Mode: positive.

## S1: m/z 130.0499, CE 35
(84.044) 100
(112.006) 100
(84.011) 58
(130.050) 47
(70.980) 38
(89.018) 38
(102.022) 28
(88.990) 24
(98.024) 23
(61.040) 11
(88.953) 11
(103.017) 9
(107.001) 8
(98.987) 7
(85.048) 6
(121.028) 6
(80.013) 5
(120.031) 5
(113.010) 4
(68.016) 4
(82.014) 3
Ion formula probably C5H8NO3+. Some main peaks are unassigned, so the spectrum may be mixed. The spectrum may be mixed. RT 35 s.

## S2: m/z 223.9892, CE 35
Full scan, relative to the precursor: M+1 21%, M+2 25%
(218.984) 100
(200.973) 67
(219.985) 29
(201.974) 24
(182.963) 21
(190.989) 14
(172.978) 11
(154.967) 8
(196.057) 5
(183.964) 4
Likely inorganic or metal-containing ion. Confidence 0.80. RT 40 s.

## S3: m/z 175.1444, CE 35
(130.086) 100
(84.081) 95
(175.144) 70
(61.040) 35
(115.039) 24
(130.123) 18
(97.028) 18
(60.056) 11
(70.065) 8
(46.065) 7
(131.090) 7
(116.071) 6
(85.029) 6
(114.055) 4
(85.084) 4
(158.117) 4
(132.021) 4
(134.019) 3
Likely formula C8H18N2O2 ([M+H]+, ion C8H19N2O2+). Likely class: Carboxylic acids and derivatives. Confidence 0.79. The spectrum may be mixed. RT 47 s.
Peak assignments: 175.144 C8H19N2O2+ precursor; 130.123 C7H16NO+ (CH3NO lost); 130.086 C6H12NO2+ (C2H7N lost); 116.071 C5H10NO2+ (C3H9N lost); 85.029 C4H5O2+ (C4H14N2 lost); 84.081 C5H10N+ (C3H9NO2 lost); 70.065 C4H8N+ (C4H11NO2 lost); 46.065 C2H8N+ (C6H11NO2 lost)

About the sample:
Acquired on: Thermo Orbitrap Exploris 480
This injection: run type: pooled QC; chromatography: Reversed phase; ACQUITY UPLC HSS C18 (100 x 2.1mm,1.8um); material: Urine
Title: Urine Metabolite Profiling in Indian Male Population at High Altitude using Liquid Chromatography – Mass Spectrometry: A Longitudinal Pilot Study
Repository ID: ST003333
